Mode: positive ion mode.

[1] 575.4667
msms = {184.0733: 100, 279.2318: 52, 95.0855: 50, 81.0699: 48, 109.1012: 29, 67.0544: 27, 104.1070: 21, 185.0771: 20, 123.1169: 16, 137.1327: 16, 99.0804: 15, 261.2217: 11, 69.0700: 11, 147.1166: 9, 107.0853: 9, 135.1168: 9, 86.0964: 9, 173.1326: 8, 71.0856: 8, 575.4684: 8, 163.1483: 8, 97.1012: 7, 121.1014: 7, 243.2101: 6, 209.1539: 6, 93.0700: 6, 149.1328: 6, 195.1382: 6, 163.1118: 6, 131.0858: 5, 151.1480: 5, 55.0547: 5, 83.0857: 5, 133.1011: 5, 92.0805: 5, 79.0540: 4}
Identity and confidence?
By mass alone: 173.1326 C13H17+, 163.1483 C12H19+, 163.1118 C11H15O+, 151.1480 C11H19+, 149.1328 C11H17+, 147.1166 C11H15+, 137.1327 C10H17+, 135.1168 C10H15+, 131.0858 C10H11+, 123.1169 C9H15+, 121.1014 C9H13+, 109.1012 C8H13+, 107.0853 C8H11+, 104.1070 C5H14NO+, 99.0804 C6H11O+, 97.1012 C7H13+, 95.0855 C7H11+, 93.0700 C7H9+, 86.0964 C5H12N+, 83.0857 C6H11+, 81.0699 C6H9+, 71.0856 C5H11+, 69.0700 C5H9+, 67.0544 C5H7+, 55.0547 C4H7+. Often a marker: 104.1070 (choline); isomers are possible. No formula scored well. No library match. Elutes at 13.8 min.

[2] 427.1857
msms = {427.1847: (100, "precursor"), 391.2084: (31, "C20H32NaO6+ (loss of HCl)"), 324.3260: 4, 241.0610: (2, "C10H15ClNaO3+ (loss of C10H18O3)"), 263.1614: (2, "C14H24NaO3+ (loss of C6H9ClO3)"), 386.1690: 2, 389.1933: 1, 184.0733: 1, 373.1978: 1, 223.0934: 1, 92.0802: 1}
What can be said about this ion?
C20H33ClNaO6+; most likely C20H33ClO6 as [M+Na]+. No structure assigned. Elutes at 13.7 min.

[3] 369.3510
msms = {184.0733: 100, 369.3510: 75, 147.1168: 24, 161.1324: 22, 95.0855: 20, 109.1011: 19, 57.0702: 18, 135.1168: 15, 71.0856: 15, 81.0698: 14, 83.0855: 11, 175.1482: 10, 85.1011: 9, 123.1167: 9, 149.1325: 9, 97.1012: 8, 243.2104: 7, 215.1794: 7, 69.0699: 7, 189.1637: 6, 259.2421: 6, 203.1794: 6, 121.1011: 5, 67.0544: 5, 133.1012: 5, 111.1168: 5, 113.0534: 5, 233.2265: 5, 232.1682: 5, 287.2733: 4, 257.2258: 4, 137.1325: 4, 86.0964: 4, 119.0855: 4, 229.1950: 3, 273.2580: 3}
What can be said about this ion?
By mass alone: 161.1324 C12H17+, 149.1325 C11H17+, 147.1168 C11H15+, 135.1168 C10H15+, 133.1012 C10H13+, 123.1167 C9H15+, 121.1011 C9H13+, 111.1168 C8H15+, 109.1011 C8H13+, 97.1012 C7H13+, 95.0855 C7H11+, 85.1011 C6H13+, 83.0855 C6H11+, 81.0698 C6H9+, 71.0856 C5H11+, 69.0699 C5H9+, 67.0544 C5H7+, 57.0702 C4H9+. No formula scored well. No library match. Elutes at 13.7 min.

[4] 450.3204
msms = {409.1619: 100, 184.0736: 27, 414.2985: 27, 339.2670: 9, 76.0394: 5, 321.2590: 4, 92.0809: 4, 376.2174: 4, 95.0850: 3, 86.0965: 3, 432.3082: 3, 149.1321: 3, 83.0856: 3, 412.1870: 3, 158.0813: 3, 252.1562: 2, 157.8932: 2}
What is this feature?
Best ion formula, uncertain: C26H44NO5+. Much of the strong signal is not assigned to this ion. Elutes at 13.8 min.

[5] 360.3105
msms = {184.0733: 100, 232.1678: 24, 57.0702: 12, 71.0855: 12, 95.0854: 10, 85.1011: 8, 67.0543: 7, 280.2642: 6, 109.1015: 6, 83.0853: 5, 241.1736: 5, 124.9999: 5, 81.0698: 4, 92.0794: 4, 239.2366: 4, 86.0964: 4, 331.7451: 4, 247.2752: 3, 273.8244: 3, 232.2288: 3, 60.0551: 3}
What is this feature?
By mass alone: 109.1015 C8H13+, 95.0854 C7H11+, 85.1011 C6H13+, 83.0853 C6H11+, 71.0855 C5H11+, 67.0543 C5H7+, 57.0702 C4H9+. No formula scored well. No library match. Elutes at 13.7 min.

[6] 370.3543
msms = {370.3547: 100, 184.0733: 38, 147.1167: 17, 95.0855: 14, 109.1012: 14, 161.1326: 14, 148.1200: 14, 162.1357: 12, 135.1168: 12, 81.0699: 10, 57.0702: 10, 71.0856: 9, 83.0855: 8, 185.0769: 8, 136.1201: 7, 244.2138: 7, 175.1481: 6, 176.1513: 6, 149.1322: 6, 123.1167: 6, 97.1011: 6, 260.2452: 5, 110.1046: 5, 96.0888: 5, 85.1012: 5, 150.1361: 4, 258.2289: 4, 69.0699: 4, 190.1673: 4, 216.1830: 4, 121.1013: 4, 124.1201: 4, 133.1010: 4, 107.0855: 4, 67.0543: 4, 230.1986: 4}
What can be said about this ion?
By mass alone: 161.1326 C12H17+, 149.1322 C11H17+, 147.1167 C11H15+, 135.1168 C10H15+, 133.1010 C10H13+, 123.1167 C9H15+, 121.1013 C9H13+, 109.1012 C8H13+, 107.0855 C8H11+, 97.1011 C7H13+, 95.0855 C7H11+, 85.1012 C6H13+, 83.0855 C6H11+, 81.0699 C6H9+, 71.0856 C5H11+, 69.0699 C5H9+, 67.0543 C5H7+, 57.0702 C4H9+. No formula scored well. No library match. Elutes at 13.6 min.

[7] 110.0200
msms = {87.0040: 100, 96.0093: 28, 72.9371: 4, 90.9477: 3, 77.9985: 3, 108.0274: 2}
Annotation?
Probably not a sample metabolite as such: magnesium adduct ion, MgC2H4N3O+. Elutes at 13.7 min.

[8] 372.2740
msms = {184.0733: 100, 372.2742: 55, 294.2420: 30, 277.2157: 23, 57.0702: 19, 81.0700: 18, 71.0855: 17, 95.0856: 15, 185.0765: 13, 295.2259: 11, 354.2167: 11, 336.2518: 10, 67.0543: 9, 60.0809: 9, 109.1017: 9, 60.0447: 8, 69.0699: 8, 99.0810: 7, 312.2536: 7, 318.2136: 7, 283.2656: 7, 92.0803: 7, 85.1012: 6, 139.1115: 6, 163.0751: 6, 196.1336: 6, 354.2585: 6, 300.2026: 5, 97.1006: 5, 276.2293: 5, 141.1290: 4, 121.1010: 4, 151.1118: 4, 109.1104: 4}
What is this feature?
By mass alone: 139.1115 C9H15O+, 109.1017 C8H13+, 99.0810 C6H11O+, 95.0856 C7H11+, 85.1012 C6H13+, 81.0700 C6H9+, 71.0855 C5H11+, 69.0699 C5H9+, 67.0543 C5H7+, 60.0809 C3H10N+, 60.0447 C2H6NO+, 57.0702 C4H9+. No formula scored well. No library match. Elutes at 13.8 min.

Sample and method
Sample origin: Homo sapiens
Preparation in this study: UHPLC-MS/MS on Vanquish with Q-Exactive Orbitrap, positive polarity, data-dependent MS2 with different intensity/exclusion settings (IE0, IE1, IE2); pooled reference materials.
Sample: method: LC-MS/MS positive, data-dependent MS2 setting IE1; material: serum (reference material SRM 909c)
Dataset: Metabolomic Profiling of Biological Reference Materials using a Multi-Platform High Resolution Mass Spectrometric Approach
Tags: Metabolomics, Biofluid
